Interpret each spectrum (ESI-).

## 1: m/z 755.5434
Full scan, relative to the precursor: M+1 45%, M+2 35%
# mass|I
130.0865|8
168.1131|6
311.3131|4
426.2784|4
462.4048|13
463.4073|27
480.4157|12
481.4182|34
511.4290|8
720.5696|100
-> No confident formula. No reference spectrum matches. tR 5.4 min. CE 35.

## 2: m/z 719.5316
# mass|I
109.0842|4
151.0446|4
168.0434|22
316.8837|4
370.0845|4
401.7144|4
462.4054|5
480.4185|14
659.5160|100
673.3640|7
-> Best ion formula, uncertain: C38H76N2O8P-. The spectrum may be mixed. tR 5.4 min. CE 35.

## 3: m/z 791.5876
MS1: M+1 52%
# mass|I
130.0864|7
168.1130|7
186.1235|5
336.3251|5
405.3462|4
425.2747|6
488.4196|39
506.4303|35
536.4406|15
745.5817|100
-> Neutral losses: CH2O2 to 745.5817. No confident formula. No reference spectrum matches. tR 5.3 min. CE 35.

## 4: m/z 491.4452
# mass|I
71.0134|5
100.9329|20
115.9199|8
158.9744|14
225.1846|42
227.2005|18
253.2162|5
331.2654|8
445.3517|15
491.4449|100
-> Best ion formula, uncertain: C32H59O3-. The spectrum may be mixed. tR 5.5 min. CE 35.
Chance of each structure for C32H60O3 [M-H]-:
CCCCC=CCCCCCCCC(=O)OCCCCCCCCC=CCC(O)CCCCCC (in silico): 10%
14-hydroxytetradecyl (9Z,12Z)-octadeca-9,12-dienoate, CCCCCC=CCC=CCCCCCCCC(=O)OCCCCCCCCCCCCCCO: 8%
[(Z)-tetradec-9-enoyl] octadecanoate, CCCCC=CCCCCCCCC(=O)OC(=O)CCCCCCCCCCCCCCCCC: 5%
other: 77%

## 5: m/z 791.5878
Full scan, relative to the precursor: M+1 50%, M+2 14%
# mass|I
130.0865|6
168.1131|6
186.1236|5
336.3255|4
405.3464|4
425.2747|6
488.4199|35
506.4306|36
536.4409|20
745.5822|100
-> Neutral losses: CH2O2 to 745.5822. No confident formula. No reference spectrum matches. tR 5.4 min. CE 35.

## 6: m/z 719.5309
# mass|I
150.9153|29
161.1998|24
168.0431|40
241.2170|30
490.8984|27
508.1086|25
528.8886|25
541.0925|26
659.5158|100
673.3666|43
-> Best ion formula, uncertain: C38H76N2O8P-. This scan alone may not settle the call. The spectrum may be mixed. tR 5.5 min. CE 35.

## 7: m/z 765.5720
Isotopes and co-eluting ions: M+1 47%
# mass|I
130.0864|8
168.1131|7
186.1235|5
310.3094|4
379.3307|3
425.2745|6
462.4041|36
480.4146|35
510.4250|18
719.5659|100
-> Neutral losses: CH2O2 to 719.5659. Best ion formula, uncertain: C42H77N4O8-. tR 5.4 min. CE 35.

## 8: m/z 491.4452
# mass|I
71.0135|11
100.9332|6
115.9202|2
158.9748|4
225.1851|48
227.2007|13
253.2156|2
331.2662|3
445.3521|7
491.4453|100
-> Best ion formula, uncertain: C32H59O3-. The spectrum may be mixed. tR 5.4 min. CE 35.
Chance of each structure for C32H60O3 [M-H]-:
CCCCC=CCCCCCCCC(=O)OCCCCCCCCC=CCC(O)CCCCCC (in silico): 10%
14-hydroxytetradecyl (9Z,12Z)-octadeca-9,12-dienoate, CCCCCC=CCC=CCCCCCCCC(=O)OCCCCCCCCCCCCCCO: 8%
[(Z)-tetradec-9-enoyl] octadecanoate, CCCCC=CCCCCCCCC(=O)OC(=O)CCCCCCCCCCCCCCCCC: 5%
other: 77%

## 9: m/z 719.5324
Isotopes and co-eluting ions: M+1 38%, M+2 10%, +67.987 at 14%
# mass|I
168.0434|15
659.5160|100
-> Best ion formula, uncertain: C38H76N2O8P-. tR 5.4 min. CE 35.

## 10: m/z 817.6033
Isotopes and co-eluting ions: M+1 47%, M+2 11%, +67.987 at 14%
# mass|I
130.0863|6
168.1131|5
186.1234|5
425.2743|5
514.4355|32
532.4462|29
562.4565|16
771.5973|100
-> Neutral losses: CH2O2 to 771.5973. No confident formula. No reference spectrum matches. tR 5.5 min. CE 35.

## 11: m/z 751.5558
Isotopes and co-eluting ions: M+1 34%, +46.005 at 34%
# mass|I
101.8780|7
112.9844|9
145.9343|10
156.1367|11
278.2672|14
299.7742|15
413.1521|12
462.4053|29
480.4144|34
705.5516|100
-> Best ion formula, uncertain: C41H75N4O8-. tR 5.3 min. CE 35.

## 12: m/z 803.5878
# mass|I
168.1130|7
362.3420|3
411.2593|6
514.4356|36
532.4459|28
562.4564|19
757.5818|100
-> Neutral losses: CH2O2 to 757.5818. No confident formula. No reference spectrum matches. tR 5.4 min. CE 35.

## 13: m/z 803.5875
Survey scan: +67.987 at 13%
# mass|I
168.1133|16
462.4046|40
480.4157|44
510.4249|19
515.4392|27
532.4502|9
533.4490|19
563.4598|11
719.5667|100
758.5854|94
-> No confident formula. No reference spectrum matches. tR 5.5 min. CE 35.

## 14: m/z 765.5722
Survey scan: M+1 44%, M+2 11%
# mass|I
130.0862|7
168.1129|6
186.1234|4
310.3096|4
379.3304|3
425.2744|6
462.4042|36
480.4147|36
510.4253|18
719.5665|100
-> Neutral losses: CH2O2 to 719.5665. Best ion formula, uncertain: C42H77N4O8-. tR 5.5 min. CE 35.

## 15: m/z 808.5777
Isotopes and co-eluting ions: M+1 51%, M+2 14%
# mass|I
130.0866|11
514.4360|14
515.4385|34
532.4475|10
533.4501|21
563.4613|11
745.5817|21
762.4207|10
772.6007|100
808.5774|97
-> Neutral losses: HCl to 772.6007. No confident formula. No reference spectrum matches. tR 5.5 min. CE 35.

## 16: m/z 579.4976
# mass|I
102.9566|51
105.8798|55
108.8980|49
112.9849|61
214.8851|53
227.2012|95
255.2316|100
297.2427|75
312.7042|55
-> Best ion formula, uncertain: C36H67O5-. This scan alone may not settle the call. Much of the strong signal is not assigned to this ion. The spectrum may be mixed. tR 5.4 min. CE 35.

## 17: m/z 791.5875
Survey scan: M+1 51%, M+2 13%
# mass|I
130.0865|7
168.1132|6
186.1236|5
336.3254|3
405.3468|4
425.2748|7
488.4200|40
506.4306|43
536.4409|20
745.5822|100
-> Neutral losses: CH2O2 to 745.5822. No confident formula. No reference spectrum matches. tR 5.5 min. CE 35.

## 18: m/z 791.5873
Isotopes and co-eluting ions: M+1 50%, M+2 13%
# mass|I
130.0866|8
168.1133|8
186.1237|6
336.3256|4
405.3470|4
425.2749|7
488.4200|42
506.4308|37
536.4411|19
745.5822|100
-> Neutral losses: CH2O2 to 745.5822. No confident formula. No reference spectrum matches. tR 5.5 min. CE 35.

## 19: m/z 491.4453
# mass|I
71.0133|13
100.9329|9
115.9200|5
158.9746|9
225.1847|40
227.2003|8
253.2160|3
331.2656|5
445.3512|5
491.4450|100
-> Best ion formula, uncertain: C32H59O3-. The spectrum may be mixed. tR 5.4 min. CE 35.
Chance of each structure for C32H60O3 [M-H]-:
CCCCC=CCCCCCCCC(=O)OCCCCCCCCC=CCC(O)CCCCCC (in silico): 10%
14-hydroxytetradecyl (9Z,12Z)-octadeca-9,12-dienoate, CCCCCC=CCC=CCCCCCCCC(=O)OCCCCCCCCCCCCCCO: 8%
[(Z)-tetradec-9-enoyl] octadecanoate, CCCCC=CCCCCCCCC(=O)OC(=O)CCCCCCCCCCCCCCCCC: 5%
other: 77%

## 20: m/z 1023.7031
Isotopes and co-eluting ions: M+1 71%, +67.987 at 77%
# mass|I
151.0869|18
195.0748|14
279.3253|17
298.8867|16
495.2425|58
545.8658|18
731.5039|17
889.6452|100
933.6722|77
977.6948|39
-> Neutral losses: CH2O2 to 977.6948. No confident formula. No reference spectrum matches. tR 5.4 min. CE 35.

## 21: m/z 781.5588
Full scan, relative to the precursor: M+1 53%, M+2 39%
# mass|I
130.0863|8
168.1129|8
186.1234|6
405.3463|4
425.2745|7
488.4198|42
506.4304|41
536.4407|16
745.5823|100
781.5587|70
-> Neutral losses: HCl to 745.5823. No confident formula. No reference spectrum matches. tR 5.5 min. CE 35.

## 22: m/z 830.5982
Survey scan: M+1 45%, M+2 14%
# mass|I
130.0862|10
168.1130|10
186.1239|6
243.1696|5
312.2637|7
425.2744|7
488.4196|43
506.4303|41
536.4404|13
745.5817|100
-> No confident formula. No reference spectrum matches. tR 5.5 min. CE 35.

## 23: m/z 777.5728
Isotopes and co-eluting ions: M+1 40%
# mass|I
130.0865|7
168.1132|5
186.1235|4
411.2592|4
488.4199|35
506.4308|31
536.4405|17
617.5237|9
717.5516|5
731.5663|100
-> Neutral losses: CH2O2 to 731.5663. No confident formula. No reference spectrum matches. tR 5.4 min. CE 35.

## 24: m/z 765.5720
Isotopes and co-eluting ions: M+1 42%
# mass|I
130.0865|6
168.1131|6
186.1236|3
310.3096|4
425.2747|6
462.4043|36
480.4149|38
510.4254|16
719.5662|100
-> Neutral losses: CH2O2 to 719.5662. Best ion formula, uncertain: C42H77N4O8-. tR 5.5 min. CE 35.

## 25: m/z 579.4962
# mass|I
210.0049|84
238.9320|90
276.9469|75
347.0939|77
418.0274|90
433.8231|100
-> Best ion formula, uncertain: C36H67O5-. This scan alone may not settle the call. Much of the strong signal is not assigned to this ion. tR 5.4 min. CE 35.

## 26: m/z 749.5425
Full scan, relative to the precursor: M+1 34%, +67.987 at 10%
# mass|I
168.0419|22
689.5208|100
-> Neutral losses: C2H4O2 to 689.5208. Best ion formula, uncertain: C39H78N2O9P-. tR 5.5 min. CE 35.

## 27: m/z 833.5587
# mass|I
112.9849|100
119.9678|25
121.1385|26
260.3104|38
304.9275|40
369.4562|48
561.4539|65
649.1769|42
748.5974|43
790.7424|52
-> Best ion formula, uncertain: C43H78N4NaO10-. Another ion of the same compound would help confirm this. Much of the strong signal is not assigned to this ion. tR 5.5 min. CE 35.

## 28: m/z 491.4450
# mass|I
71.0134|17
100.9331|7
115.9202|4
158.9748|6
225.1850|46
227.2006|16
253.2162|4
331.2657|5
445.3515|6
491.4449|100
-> Best ion formula, uncertain: C32H59O3-. The spectrum may be mixed. tR 5.3 min. CE 35.
Chance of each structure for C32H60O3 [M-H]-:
CCCCC=CCCCCCCCC(=O)OCCCCCCCCC=CCC(O)CCCCCC (in silico): 10%
14-hydroxytetradecyl (9Z,12Z)-octadeca-9,12-dienoate, CCCCCC=CCC=CCCCCCCCC(=O)OCCCCCCCCCCCCCCO: 8%
[(Z)-tetradec-9-enoyl] octadecanoate, CCCCC=CCCCCCCCC(=O)OC(=O)CCCCCCCCCCCCCCCCC: 5%
other: 77%

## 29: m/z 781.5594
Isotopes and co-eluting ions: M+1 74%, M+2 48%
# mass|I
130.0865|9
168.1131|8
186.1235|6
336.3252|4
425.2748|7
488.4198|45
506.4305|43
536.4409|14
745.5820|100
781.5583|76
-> Neutral losses: HCl to 745.5820. No confident formula. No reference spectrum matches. tR 5.4 min. CE 35.

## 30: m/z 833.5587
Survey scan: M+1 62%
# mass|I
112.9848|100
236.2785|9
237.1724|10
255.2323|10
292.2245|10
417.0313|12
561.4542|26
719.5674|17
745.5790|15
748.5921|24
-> Best ion formula, uncertain: C43H78N4NaO10-. Another ion of the same compound would help confirm this. tR 5.5 min. CE 35.

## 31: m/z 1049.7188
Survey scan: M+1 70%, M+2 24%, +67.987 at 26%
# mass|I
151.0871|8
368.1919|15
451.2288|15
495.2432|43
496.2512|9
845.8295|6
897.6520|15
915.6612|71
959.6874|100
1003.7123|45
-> Neutral losses: CH2O2 to 1003.7123. No confident formula. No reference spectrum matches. tR 5.3 min. CE 35.

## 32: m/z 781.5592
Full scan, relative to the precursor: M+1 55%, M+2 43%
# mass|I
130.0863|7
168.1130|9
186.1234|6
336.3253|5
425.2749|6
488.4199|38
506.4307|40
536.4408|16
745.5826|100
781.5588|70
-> Neutral losses: HCl to 745.5826. No confident formula. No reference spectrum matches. tR 5.5 min. CE 35.

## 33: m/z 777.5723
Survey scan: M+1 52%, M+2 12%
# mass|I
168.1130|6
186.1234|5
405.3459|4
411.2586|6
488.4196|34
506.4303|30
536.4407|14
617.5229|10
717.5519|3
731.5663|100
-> Neutral losses: CH2O2 to 731.5663. No confident formula. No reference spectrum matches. tR 5.3 min. CE 35.

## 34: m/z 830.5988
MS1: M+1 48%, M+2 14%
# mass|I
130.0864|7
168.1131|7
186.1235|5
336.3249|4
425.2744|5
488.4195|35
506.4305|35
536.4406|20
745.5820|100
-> No confident formula. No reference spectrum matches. tR 5.4 min. CE 35.

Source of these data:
Organism: Homo sapiens
MS platform: Obitrap ID-X Tribrid
Sample metadata: decomposition stage: Skeletonised; clinical group: deceased body donor; method: HILIC, negative ESI, metabolomics; material: tibial bone; time: 872 days post-mortem
Title: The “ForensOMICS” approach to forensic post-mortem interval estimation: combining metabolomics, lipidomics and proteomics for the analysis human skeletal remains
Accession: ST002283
